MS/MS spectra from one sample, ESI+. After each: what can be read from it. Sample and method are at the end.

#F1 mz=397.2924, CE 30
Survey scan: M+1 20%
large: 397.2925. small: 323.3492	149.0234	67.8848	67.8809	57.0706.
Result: The ion is C21H42NaO5+. Another ion of the same compound would help confirm this. Eluted at 14.8 min.

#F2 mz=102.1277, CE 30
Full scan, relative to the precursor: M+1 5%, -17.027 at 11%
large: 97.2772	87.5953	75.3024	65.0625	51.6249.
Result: Tentative composition C6H16N+. This scan alone may not settle the call. Some main peaks are unassigned, so the spectrum may be mixed. Eluted at 14.8 min.

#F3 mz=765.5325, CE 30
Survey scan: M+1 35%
large: 765.5330 [C38H78NaO13+ (precursor)]	59.0497 [C3H7O+]. medium: 133.0859 [C6H13O3+]	117.0909 [C6H13O2+]	110.0363 [C6H6O2+•]	89.0597 [C4H9O2+]	87.0441 [C4H7O2+]	57.0341 [C3H5O+]. small: 281.1020 [C14H17O6+]	206.0577	193.0492 [C10H9O4+]	177.1121 [C8H17O4+]	175.1328 [C9H19O3+]	149.0236 [C8H5O3+]	115.0753 [C6H11O2+]	101.0596 [C5H9O2+]	99.0806 [C6H11O+]	85.0597	73.0651 [C4H9O+]	73.0288 [C3H5O2+]	68.0174	68.0133.
Result: Tentative composition C38H78NaO13+. Another ion of the same compound would help confirm this. Eluted at 14.9 min.

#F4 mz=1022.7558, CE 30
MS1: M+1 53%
large: 175.1329 [C9H19O3+]	117.0911 [C6H13O2+]. medium: 1022.7571 [C51H108NO18+ (precursor)]	233.1752 [C12H25O4+]	115.0754 [C6H11O2+]	99.0804 [C6H11O+]	87.0441 [C4H7O2+]. small: 1006.7155	1005.7239	465.3410	349.2579 [C18H37O6+]	302.0763	291.2158 [C15H31O5+]	193.0490 [C10H9O4+]	159.1378 [C9H19O2+]	157.1222 [C9H17O2+]	133.0861 [C6H13O3+]	101.0964 [C6H13O+]	101.0596 [C5H9O2+]	97.0648 [C6H9O+]	89.0598 [C4H9O2+]	81.0702.
Result: [M+NH4]+ of C51H104O18; best candidate, uncertain: CC(O)COC(C)COC(C)COC(C)COC(C)COC(C)COC(C)COC(C)COC(C)COC(C)COC(C)COC(C)COC(C)COC(C)COC(C)COC(C)COC(C)CO. Eluted at 14.9 min.
Chance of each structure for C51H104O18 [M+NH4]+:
- CC(O)COC(C)COC(C)COC(C)COC(C)COC(C)COC(C)COC(C)COC(C)COC(C)COC(C)COC(C)COC(C)COC(C)COC(C)COC(C)COC(C)CO: 0.59
- something else: 0.41

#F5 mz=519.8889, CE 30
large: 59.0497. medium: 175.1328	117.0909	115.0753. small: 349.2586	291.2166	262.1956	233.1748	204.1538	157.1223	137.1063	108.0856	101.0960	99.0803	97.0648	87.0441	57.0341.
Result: By mass alone: 117.0909 C6H13O2+, 115.0753 C6H11O2+, 99.0803 C6H11O+, 87.0441 C4H7O2+, 59.0497 C3H7O+, 57.0341 C3H5O+. The spectrum may be mixed. Eluted at 14.9 min.

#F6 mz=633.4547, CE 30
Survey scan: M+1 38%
large: 633.4540 [C32H66NaO10+ (precursor)]. medium: 59.0497 [C3H7O+]. small: 307.7080	233.1748 [C12H25O4+]	208.1358	193.0491 [C10H9O4+]	177.1120 [C8H17O4+]	175.1333 [C9H19O3+]	149.0235 [C8H5O3+]	133.0856 [C6H13O3+]	117.0907 [C6H13O2+]	115.0751 [C6H11O2+]	110.0362	108.0861	101.0597 [C5H9O2+]	99.0803 [C6H11O+]	89.0597 [C4H9O2+]	87.0442 [C4H7O2+]	73.0653	69.9228	69.0700	57.0341 [C3H5O+].
Result: Likely formula C32H66O10 ([M+Na]+, ion C32H66NaO10+). Class: Organooxygen compounds. Another ion of the same compound would help confirm this. Eluted at 14.9 min.

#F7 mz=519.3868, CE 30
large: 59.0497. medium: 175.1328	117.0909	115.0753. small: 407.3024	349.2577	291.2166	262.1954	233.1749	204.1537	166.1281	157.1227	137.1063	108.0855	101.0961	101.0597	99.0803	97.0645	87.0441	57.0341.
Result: By mass alone: 117.0909 C6H13O2+, 115.0753 C6H11O2+, 101.0597 C5H9O2+, 99.0803 C6H11O+, 87.0441 C4H7O2+, 59.0497 C3H7O+, 57.0341 C3H5O+. Eluted at 14.9 min.

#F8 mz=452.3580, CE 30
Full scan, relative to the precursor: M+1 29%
large: 117.0546 [C5H9O3+]	85.1013 [C6H13+]	71.0860 [C5H11+]	59.0497 [C3H7O+]	57.0705 [C4H9+]. medium: 452.3571 [C23H50NO7+ (precursor)]	237.1338 [C10H21O6+]	179.0916 [C7H15O5+]	141.1641 [C10H21+]	67.8863. small: 343.3211 [C21H43O3+ (C2H7NO4 lost)]	295.1750 [C13H27O7+ (C10H23N lost)]	257.2480 [C16H33O2+ (C7H17NO5 lost)]	239.1483 [C10H23O6+]	199.2052 [C13H27O+]	161.0812 [C7H13O4+]	117.0911 [C6H13O2+]	99.1167 [C7H15+]	97.1010 [C7H13+]	89.0597 [C4H9O2+]	83.0859 [C6H11+]	75.0442 [C3H7O2+].
Result: Likely formula C23H46O7 ([M+NH4]+, ion C23H50NO7+). Eluted at 14.9 min.

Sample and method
Acquired on: Thermo Scientific Q Exactive Plus
Repository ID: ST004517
